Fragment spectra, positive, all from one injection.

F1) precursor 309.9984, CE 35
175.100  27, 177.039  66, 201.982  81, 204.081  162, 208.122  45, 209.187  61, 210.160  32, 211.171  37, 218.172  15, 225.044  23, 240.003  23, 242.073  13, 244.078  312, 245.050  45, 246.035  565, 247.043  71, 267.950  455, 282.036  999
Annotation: Likely inorganic or metal-containing ion. This scan alone may not settle the call. Confidence 0.78. It comes off at 1.4 min.

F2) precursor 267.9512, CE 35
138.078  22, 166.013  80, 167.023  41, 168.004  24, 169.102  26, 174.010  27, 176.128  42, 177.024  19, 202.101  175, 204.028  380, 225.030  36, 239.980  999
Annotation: Likely inorganic or metal-containing ion. This scan alone may not settle the call. Confidence 0.78. It comes off at 1.4 min.

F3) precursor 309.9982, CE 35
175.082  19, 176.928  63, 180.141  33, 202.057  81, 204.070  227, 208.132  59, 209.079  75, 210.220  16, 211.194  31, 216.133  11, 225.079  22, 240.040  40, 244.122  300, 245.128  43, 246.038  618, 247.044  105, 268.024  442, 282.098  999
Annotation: Likely inorganic or metal-containing ion. This scan alone may not settle the call. Confidence 0.78. It comes off at 1.4 min.

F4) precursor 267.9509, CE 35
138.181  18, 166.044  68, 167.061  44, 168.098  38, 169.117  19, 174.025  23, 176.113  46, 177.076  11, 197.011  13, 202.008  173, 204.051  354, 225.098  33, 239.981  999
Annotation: Likely inorganic or metal-containing ion. This scan alone may not settle the call. Confidence 0.78. It comes off at 1.4 min.

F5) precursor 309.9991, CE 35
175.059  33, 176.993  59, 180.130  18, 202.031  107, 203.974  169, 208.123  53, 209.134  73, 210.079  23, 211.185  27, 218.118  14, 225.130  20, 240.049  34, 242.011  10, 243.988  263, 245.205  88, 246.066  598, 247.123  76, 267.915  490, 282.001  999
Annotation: Likely inorganic or metal-containing ion. This scan alone may not settle the call. Confidence 0.78. It comes off at 1.4 min.

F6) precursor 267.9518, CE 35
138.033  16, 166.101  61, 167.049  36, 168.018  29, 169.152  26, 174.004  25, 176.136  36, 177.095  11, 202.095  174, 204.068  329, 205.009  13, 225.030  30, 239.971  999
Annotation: Likely inorganic or metal-containing ion. This scan alone may not settle the call. Confidence 0.78. It comes off at 1.4 min.

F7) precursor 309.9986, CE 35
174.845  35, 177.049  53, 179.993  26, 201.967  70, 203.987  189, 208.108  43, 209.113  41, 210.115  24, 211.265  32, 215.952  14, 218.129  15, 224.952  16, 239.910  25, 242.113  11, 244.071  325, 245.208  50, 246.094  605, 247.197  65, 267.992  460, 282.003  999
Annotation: Likely inorganic or metal-containing ion. This scan alone may not settle the call. Confidence 0.78. It comes off at 1.4 min.

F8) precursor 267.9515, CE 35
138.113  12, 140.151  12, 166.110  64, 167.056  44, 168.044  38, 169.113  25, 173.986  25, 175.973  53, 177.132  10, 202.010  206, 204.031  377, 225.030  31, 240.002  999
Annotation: Likely inorganic or metal-containing ion. This scan alone may not settle the call. Confidence 0.78. It comes off at 1.4 min.

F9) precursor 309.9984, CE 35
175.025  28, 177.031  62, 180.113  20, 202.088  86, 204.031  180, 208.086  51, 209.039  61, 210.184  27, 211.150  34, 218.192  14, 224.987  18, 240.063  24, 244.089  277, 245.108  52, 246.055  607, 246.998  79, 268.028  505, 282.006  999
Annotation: Likely inorganic or metal-containing ion. This scan alone may not settle the call. Confidence 0.78. It comes off at 1.5 min.

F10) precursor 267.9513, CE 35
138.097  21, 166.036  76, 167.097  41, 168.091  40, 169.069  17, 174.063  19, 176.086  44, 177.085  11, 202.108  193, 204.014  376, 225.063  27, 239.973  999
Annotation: Likely inorganic or metal-containing ion. This scan alone may not settle the call. Confidence 0.78. It comes off at 1.5 min.

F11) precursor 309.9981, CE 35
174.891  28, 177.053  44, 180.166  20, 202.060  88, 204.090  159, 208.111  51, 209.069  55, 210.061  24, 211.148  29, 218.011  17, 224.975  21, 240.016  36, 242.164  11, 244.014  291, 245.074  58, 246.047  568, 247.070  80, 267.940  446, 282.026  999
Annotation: Likely inorganic or metal-containing ion. This scan alone may not settle the call. Confidence 0.78. It comes off at 1.5 min.

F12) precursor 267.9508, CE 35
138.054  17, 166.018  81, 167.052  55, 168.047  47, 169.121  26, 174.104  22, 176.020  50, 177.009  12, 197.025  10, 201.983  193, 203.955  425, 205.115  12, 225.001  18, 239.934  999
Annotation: Likely inorganic or metal-containing ion. This scan alone may not settle the call. Confidence 0.77. It comes off at 1.5 min.

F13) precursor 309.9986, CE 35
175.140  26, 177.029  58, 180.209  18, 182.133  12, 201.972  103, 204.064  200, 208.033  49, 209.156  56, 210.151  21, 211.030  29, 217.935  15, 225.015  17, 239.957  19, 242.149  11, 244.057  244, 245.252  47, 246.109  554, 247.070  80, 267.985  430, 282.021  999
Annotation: Likely inorganic or metal-containing ion. This scan alone may not settle the call. Confidence 0.78. It comes off at 1.5 min.

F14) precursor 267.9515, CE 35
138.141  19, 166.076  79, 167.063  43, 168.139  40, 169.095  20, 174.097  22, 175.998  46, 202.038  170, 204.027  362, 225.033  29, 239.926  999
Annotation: Likely inorganic or metal-containing ion. This scan alone may not settle the call. Confidence 0.78. It comes off at 1.5 min.

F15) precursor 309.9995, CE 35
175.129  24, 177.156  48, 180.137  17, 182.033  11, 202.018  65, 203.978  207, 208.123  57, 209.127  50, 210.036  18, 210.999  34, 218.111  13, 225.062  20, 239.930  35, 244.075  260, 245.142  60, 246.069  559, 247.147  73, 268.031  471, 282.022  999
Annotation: Likely inorganic or metal-containing ion. This scan alone may not settle the call. Confidence 0.78. It comes off at 1.5 min.

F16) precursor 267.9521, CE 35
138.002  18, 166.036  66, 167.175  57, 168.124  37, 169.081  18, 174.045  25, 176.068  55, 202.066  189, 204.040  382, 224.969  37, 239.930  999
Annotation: Likely inorganic or metal-containing ion. This scan alone may not settle the call. Confidence 0.78. It comes off at 1.5 min.

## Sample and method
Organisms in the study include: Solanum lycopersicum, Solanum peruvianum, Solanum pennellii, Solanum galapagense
Acquired on: LTQ-FT (Thermo Fisher Scientific)
Sample: tissue: fruit; organism: Solanum galapagense; cultivar: LA1408
Data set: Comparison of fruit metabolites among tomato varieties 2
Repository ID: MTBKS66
